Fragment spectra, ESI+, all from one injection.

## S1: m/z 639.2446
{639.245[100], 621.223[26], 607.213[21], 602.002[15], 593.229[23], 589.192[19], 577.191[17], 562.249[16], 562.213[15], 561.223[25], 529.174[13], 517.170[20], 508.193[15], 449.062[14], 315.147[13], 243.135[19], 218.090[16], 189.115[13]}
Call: Best ion formula, uncertain: C35H35N4O8+. This scan alone may not settle the call. (p = 0.70). RT = 5.9 min.
Assigned peaks: 243.135 C11H19N2O4+; 508.193 C28H30NO8+; 517.170 C27H25N4O7+; 561.223 C31H33N2O8+ (C4H2N2 lost); 562.213 C30H32N3O8+ (C5H3N lost); 639.245 C35H35N4O8+ (precursor)

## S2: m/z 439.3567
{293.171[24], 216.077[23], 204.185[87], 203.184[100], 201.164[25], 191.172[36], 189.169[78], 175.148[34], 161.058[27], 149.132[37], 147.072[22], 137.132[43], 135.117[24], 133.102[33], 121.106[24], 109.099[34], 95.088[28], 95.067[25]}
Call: Composition C30H47O2+; not identified further. Much of the strong signal is not assigned to this ion. RT = 5.7 min

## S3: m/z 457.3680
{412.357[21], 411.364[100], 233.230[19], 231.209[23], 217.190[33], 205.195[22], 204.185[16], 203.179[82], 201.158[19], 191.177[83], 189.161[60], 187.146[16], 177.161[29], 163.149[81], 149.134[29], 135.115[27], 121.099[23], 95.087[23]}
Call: Composition C30H49O3+; not identified further. This scan alone may not settle the call. Much of the strong signal is not assigned to this ion. RT = 5.8 min

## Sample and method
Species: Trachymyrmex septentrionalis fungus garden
Mass spectrometer: maXis
Study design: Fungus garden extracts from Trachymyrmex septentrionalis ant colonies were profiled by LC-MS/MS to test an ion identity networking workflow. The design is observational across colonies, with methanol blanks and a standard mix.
Latitude and longitude as deposited: 35.88 N, 78.76 W
Extract: dichloromethane-methanol 2:1
Material: fungus garden
Method: reverse phase C18, ESI positive, maXis Q-TOF
Project: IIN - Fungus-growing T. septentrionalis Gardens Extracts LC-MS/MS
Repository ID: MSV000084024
